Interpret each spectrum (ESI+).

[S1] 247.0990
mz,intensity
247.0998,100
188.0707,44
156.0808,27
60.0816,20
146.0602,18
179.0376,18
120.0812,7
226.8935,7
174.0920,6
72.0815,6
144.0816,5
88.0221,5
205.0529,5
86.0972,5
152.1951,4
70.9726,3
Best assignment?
Neutral losses: C3H6 to 205.0529, C5H8 to 179.0376. Low-mass fragments fit 156.0808 C11H10N+, 144.0816 C10H10N+, 120.0812 C8H10N+. Often a marker: 120.0812 (phenylalanine immonium); isomers are possible. Retention 81 s.

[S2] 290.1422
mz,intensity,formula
112.1126,100,C7H14N+
290.1419,74,precursor
247.1003,13,C14H16ClN2+ (C2H5N lost)
179.0374,11,C9H8ClN2+
69.0707,7,C5H9+
130.0653,6,C9H8N+
191.1183,5,
84.0814,3,
120.0812,3,
174.0917,3,
72.0815,3,
86.0972,2,
What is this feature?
Ion formula C16H21ClN3+; adduct and structure open. Likely class: Quinolines and derivatives. (p = 0.92). Retention 128 s.
Candidates, with the chance of each: Cletoquine, CC(CCCNCCO)Nc1ccnc2cc(Cl)ccc12 as [M+H-H2O]+ 0.30; C=CNCCCC(C)Nc1ccnc2cc(Cl)ccc12 as [M+H]+ (in silico) 0.05; something else 0.65

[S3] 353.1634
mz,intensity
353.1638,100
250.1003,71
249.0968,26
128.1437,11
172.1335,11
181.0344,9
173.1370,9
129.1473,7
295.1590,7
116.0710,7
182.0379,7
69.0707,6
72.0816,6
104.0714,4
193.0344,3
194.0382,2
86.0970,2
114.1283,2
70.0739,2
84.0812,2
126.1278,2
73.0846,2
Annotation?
Low-mass fragments fit 128.1437 C8H18N+, 116.0710 C5H10NO2+, 104.0714 C4H10NO2+, 72.0816 C4H10N+, 69.0707 C5H9+. Retention 132 s.

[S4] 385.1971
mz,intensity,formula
385.1974,100,precursor
321.1813,25,C17H25N2O4+ (CH2O2 + H2O lost)
339.1920,16,C17H27N2O5+ (CH2O2 lost)
275.1767,7,C16H23N2O2+
310.1455,7,
70.0656,6,C4H8N+
72.0813,6,C4H10N+
215.1408,6,
86.0973,5,C5H12N+
373.8587,4,
196.9886,4,
88.9590,4,
93.8645,4,
Identity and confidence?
Best ion formula, uncertain: C18H29N2O7+. This scan alone may not settle the call. (p = 0.69). Retention 114 s.

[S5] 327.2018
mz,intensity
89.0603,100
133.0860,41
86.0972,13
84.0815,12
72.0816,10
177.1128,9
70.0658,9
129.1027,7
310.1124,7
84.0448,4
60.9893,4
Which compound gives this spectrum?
Low-mass fragments fit 129.1027 C6H13N2O+, 89.0603 C4H9O2+, 86.0972 C5H12N+, 84.0815 C5H10N+, 72.0816 C4H10N+, 70.0658 C4H8N+. Often a marker: 89.0603 (polyethylene glycol unit); isomers are possible. Ranked ion formulas (unconfirmed): C15H27N4O4+, score 0.12. Retention 130 s.

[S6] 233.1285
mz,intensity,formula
102.0555,100,C4H8NO2+ (piece *C(C(=O)O)N(C)C)
188.0709,79,C11H10NO2+ (C2H7N lost)
146.0603,34,C9H8NO+ (C4H9NO lost)
233.1291,9,precursor
144.0818,6,C10H10N+ (C3H7NO2 lost)
118.0657,5,C8H8N+ (piece *c1c[nH]c2ccccc12)
74.0609,4,
86.0975,3,
219.1203,3,
194.0679,3,
Annotation?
[M+H]+ of C13H16N2O2, probably 2-(dimethylamino)-3-(1H-indol-3-yl)propanoic acid, CN(C)C(Cc1c[nH]c2ccccc12)C(=O)O. Likely class: Indoles and derivatives. (p = 0.78). Retention 83 s.
Candidates for C13H16N2O2 [M+H]+, with the chance of each: 2-(dimethylamino)-3-(1H-indol-3-yl)propanoic acid, CN(C)C(Cc1c[nH]c2ccccc12)C(=O)O 0.78; something else 0.22

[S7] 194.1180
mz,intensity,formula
194.1179,100,precursor
135.0442,48,C8H7O2+ (C3H9N lost)
58.0661,11,C3H8N+
188.9253,9,
170.9148,3,
101.0203,2,
85.9927,2,
127.1718,2,
What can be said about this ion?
Tentatively (4-carboxyphenyl)methyl-trimethylazanium, C[N+](C)(C)Cc1ccc(C(=O)O)cc1 (C11H16NO2, [M]+). (p = 0.67). Retention 80 s.
Candidates for C11H16NO2 [M]+, with the chance of each: (4-carboxyphenyl)methyl-trimethylazanium, C[N+](C)(C)Cc1ccc(C(=O)O)cc1 0.67; (3-carboxyphenyl)methyl-trimethylazanium, C[N+](C)(C)Cc1cccc(C(=O)O)c1 0.03; something else 0.30

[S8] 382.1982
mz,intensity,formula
173.1290,100,C8H17N2O2+
86.0972,65,C5H12N+
201.1241,19,C9H17N2O3+
84.0816,14,C5H10N+
72.0817,14,C4H10N+
182.0822,13,C9H12NO3+
87.0559,12,C3H7N2O+
110.0721,12,C5H8N3+
136.0759,12,C8H10NO+
70.0659,11,C4H8N+
382.2006,8,precursor
129.1026,8,C6H13N2O+
165.0553,8,C9H9O3+
128.1084,7,
249.0985,7,
98.9980,6,
102.0553,6,C4H8NO2+
60.0453,6,C2H6NO+
70.9413,5,
Annotation?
Ion C18H28N3O6+, likely [M+H]+ of C18H27N3O6; structure open. Likely class: Polypeptides. (p = 0.99). Retention 128 s.
Candidates for C18H27N3O6 [M+H]+, with the chance of each: Ser-Leu-Tyr, CC(C)CC(NC(=O)C(N)CO)C(=O)NC(Cc1ccc(O)cc1)C(=O)O 0.30; Ser-Ile-Tyr, CCC(C)C(NC(=O)C(N)CO)C(=O)NC(Cc1ccc(O)cc1)C(=O)O 0.12; something else 0.58

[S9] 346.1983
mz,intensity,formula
187.1080,100,C8H15N2O3+
72.0815,40,C4H10N+
86.0970,30,C5H12N+
215.1030,21,C9H15N2O4+
300.1232,17,
84.0816,17,C5H10N+
142.0867,16,C7H12NO2+
127.0871,13,C6H11N2O+
70.0659,13,C4H8N+
310.1133,11,
283.0968,10,
201.1245,10,C9H17N2O3+
129.1028,8,C6H13N2O+
169.0976,7,C8H13N2O2+
237.0917,7,
241.0882,6,
134.0577,6,
84.0450,6,C4H6NO+
What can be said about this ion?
Tentatively Asp-Val-Leu, CC(C)CC(NC(=O)C(NC(=O)C(N)CC(=O)O)C(C)C)C(=O)O or a related isomer (C15H27N3O6, [M+H]+). Likely class: Polypeptides. (p = 0.50). Retention 125 s.
Candidates for C15H27N3O6 [M+H]+, with the chance of each: Asp-Val-Leu, CC(C)CC(NC(=O)C(NC(=O)C(N)CC(=O)O)C(C)C)C(=O)O 0.29; Asp-Val-Ile, CCC(C)C(NC(=O)C(NC(=O)C(N)CC(=O)O)C(C)C)C(=O)O 0.12; something else 0.59

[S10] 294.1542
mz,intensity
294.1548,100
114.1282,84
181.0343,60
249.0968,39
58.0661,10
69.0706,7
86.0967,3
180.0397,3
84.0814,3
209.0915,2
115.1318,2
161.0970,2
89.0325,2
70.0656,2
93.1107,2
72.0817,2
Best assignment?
Neutral losses: C2H7N to 249.0968. Low-mass fragments fit 114.1282 C7H16N+, 69.0706 C5H9+, 58.0661 C3H8N+. Retention 112 s.

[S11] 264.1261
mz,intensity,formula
264.1266,100,precursor
179.0373,83,C9H8ClN2+ (piece *Nc1ccnc2cc(Cl)ccc12)
86.0972,24,C5H12N+ (piece *C(C)CCCN)
247.1002,20,C14H16ClN2+ (NH3 lost)
238.0395,7,
69.0706,6,C5H9+
220.0283,5,
104.0533,4,
173.0583,3,
256.0488,3,
222.7931,3,
236.0227,3,
72.0816,2,
75.9436,2,
Annotation?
[M+H]+ of C14H18ClN3, probably Didesethyl Chloroquine, CC(CCCN)Nc1ccnc2cc(Cl)ccc12. Likely class: Quinolines and derivatives. (p = 0.82). Retention 86 s.
Candidates for C14H18ClN3 [M+H]+, with the chance of each: Didesethyl Chloroquine, CC(CCCN)Nc1ccnc2cc(Cl)ccc12 0.82; something else 0.18

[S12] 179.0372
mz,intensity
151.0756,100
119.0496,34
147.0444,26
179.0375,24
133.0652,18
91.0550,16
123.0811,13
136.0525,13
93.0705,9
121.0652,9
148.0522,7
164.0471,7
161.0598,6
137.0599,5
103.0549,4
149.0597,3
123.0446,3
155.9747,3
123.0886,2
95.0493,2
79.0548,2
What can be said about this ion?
Low-mass fragments fit 91.0550 C7H7+. Often a marker: 91.0550 (benzyl or tropylium); isomers are possible. Retention 81 s.

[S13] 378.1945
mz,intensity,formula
247.0998,100,C14H16ClN2+ (piece *CCCC(C)Nc1ccnc2cc(Cl)ccc12)
378.1947,55,precursor
87.0447,22,C4H7O2+ (piece *CCOC(C)=O)
86.0971,10,C5H12N+
200.1647,7,C11H22NO2+ (piece *C(C)CCCN(CC)CCOC(C)=O)
72.0815,6,C4H10N+
179.0378,6,C9H8ClN2+ (piece *Nc1ccnc2cc(Cl)ccc12)
70.0661,5,C4H8N+
84.0815,5,C5H10N+
191.0371,4,
120.0814,3,
129.1023,3,
110.0719,3,
136.0764,3,
114.1285,3,
65.0703,2,
140.1438,2,
236.1007,2,
339.6686,2,
103.9104,2,
Best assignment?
[M+H]+ of C20H28ClN3O2, probably CCN(CCCC(C)Nc1ccnc2cc(Cl)ccc12)CCOC(C)=O. Likely class: Quinolines and derivatives. (p = 0.71). Retention 127 s.
Candidates for C20H28ClN3O2 [M+H]+, with the chance of each: CCN(CCCC(C)Nc1ccnc2cc(Cl)ccc12)CCOC(C)=O 0.71; something else 0.29

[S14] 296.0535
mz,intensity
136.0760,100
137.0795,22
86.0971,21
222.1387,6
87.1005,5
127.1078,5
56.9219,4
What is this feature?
Best ion formula, uncertain: C14H11NNaO5+. This ion alone may not settle the call. Retention 81 s.

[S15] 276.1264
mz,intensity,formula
98.0970,100,C6H12N+
276.1265,86,precursor
179.0373,21,C9H8ClN2+ (C6H11N lost)
69.0706,6,C5H9+
247.1001,3,
245.0840,3,
Identity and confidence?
Ion C15H19ClN3+, likely [M+H]+ of C15H18ClN3; structure open. (p = 0.85). Retention 131 s.
Candidates for C15H18ClN3 [M+H]+, with the chance of each: N-(azepan-4-yl)-7-chloroquinolin-4-amine, Clc1ccc2c(NC3CCCNCC3)ccnc2c1 0.14; 7-chloro-N-(4-methylpiperidin-4-yl)quinolin-4-amine, CC1(Nc2ccnc3cc(Cl)ccc23)CCNCC1 0.04; something else 0.82

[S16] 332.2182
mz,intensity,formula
173.1288,100,C8H17N2O2+
187.1449,66,C9H19N2O2+
86.0971,36,C5H12N+
101.0715,31,C4H9N2O+
72.0816,24,C4H10N+
201.1239,22,C9H17N2O3+
74.0608,15,C3H8NO+
215.1402,12,C10H19N2O3+
129.1023,10,C6H13N2O+
132.1033,8,
282.8550,8,
310.1338,8,
231.1705,7,C11H23N2O3+
62.0720,6,
53.9909,6,
Which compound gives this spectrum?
Ion C15H30N3O5+, likely [M+H]+ of C15H29N3O5; structure open. (p = 0.96). Retention 115 s.
Candidates for C15H29N3O5 [M+H]+, with the chance of each: Thr-Val-Leu, CC(C)CC(NC(=O)C(NC(=O)C(N)C(C)O)C(C)C)C(=O)O 0.20; Thr-Val-Ile, CCC(C)C(NC(=O)C(NC(=O)C(N)C(C)O)C(C)C)C(=O)O 0.14; something else 0.66

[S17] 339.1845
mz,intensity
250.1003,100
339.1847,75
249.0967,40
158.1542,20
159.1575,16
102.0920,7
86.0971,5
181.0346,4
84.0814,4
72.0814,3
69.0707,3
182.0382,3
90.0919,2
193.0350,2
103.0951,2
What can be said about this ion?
Low-mass fragments fit 102.0920 C5H12NO+, 86.0971 C5H12N+. Retention 127 s.

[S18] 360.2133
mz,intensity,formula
86.0971,100,C5H12N+
118.0868,93,C5H12NO2+
72.0816,78,C4H10N+
215.1394,73,C10H19N2O3+
197.1289,59,C10H17N2O2+
183.1134,23,C9H15N2O2+
84.0451,22,C4H6NO+
132.1021,22,C6H14NO2+
102.0554,20,C4H8NO2+
201.1240,18,C9H17N2O3+
129.0659,11,C5H9N2O2+
129.1030,10,C6H13N2O+
141.0666,9,C6H9N2O2+
225.1240,9,C11H17N2O3+
231.1707,9,C11H23N2O3+
70.0658,9,C4H8N+
84.0817,8,C5H10N+
197.1460,8,
120.0816,6,C8H10N+
243.1340,6,C11H19N2O4+
170.1173,6,C9H16NO2+
102.0229,5,
What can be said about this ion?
Tentatively Glu-Ile-Val, CCC(C)C(NC(=O)C(N)CCC(=O)O)C(=O)NC(C(=O)O)C(C)C or a related isomer (C16H29N3O6, [M+H]+). Likely class: Polypeptides. (p = 0.51). Retention 122 s.
Candidates for C16H29N3O6 [M+H]+, with the chance of each: Glu-Ile-Val, CCC(C)C(NC(=O)C(N)CCC(=O)O)C(=O)NC(C(=O)O)C(C)C 0.34; Glu-Leu-Val, CC(C)CC(NC(=O)C(N)CCC(=O)O)C(=O)NC(C(=O)O)C(C)C 0.09; something else 0.57

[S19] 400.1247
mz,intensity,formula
178.0502,100,C9H8NO3+
238.0715,54,C11H12NO5+
150.0553,51,C8H8NO2+
196.0608,44,C9H10NO4+
179.0342,35,C9H7O4+
134.0604,32,C8H8NO+
182.0453,28,C8H8NO4+
220.0608,27,C11H10NO4+
151.0392,15,C8H7O3+
132.0449,14,C8H6NO+
160.0395,12,C9H6NO2+
192.0659,12,C10H10NO3+
106.0658,12,C7H8N+
122.0607,11,C7H8NO+
280.0820,11,C13H14NO6+
136.0398,9,C7H6NO2+
60.0453,9,C2H6NO+
340.1033,7,C15H18NO8+ (C2H4O2 lost)
107.0498,7,C7H7O+
298.0927,7,C13H16NO7+
161.0238,6,C9H5O3+
176.0708,6,C10H10NO2+
Annotation?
Ion formula C17H22NO10+; adduct and structure open. (p = 1.00). Retention 129 s.
Candidates, with the chance of each: CC(=O)NC1C(O)C=C(C(=O)O)OC1C(OC(C)=O)C(COC(C)=O)OC(C)=O as [M+H-H2O]+ 0.30; CC(=O)OCC(OC(C)=O)C(OC(C)=O)C1OC(C(=O)O)=CC2OC(C)=NC21 as [M+H]+ 0.23; CC(=O)NC1C(C(=O)CC(=O)O)OC(COC(C)=O)C(OC(C)=O)C1OC(C)=O as [M+H-H2O]+ 0.03; something else 0.44

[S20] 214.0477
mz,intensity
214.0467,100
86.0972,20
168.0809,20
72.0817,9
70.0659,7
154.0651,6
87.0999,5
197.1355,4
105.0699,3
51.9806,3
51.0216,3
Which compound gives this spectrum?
Best ion formula, uncertain: C10H9NNaO3+. This ion alone may not settle the call. Retention 134 s.

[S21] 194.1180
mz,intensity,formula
194.1180,100,precursor
135.0443,54,C8H7O2+ (C3H9N lost)
58.0660,16,C3H8N+
188.9260,4,
107.0495,4,C7H7O+ (C4H9NO lost)
150.1280,2,C10H16N+ (CO2 lost)
184.0436,2,
64.9074,2,
51.8981,2,
What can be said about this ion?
Tentatively (4-carboxyphenyl)methyl-trimethylazanium, C[N+](C)(C)Cc1ccc(C(=O)O)cc1 (C11H16NO2, [M]+). (p = 0.57). Retention 123 s.
Candidates for C11H16NO2 [M]+, with the chance of each: (4-carboxyphenyl)methyl-trimethylazanium, C[N+](C)(C)Cc1ccc(C(=O)O)cc1 0.57; (3-carboxyphenyl)methyl-trimethylazanium, C[N+](C)(C)Cc1cccc(C(=O)O)c1 0.06; something else 0.37

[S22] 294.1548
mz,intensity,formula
294.1547,100,precursor
114.1282,86,C7H16N+
181.0342,67,C5H9O7+
249.0965,44,C10H17O7+ (C2H7N lost)
58.0658,10,C3H8N+
86.0971,6,C5H12N+
129.1022,6,
84.0817,5,C5H10N+
69.0707,5,C5H9+
192.1977,4,
120.0805,4,C8H10N+
72.9368,4,
140.1731,4,
50.0550,3,
What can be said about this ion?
Best ion formula, uncertain: C12H24NO7+. The call may need more than this one scan. (p = 0.73). Retention 82 s.

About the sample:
Organism or sample type: Homo sapiens
Mass spectrometer: Q Exactive
Run details: extract: methanol-water (1:1); clinical group: rheumatoid arthritis; time: visit T1; method: C18 reverse phase, ESI positive, Q Exactive; material: feces; treatment: anti-inflammatory diet
Project: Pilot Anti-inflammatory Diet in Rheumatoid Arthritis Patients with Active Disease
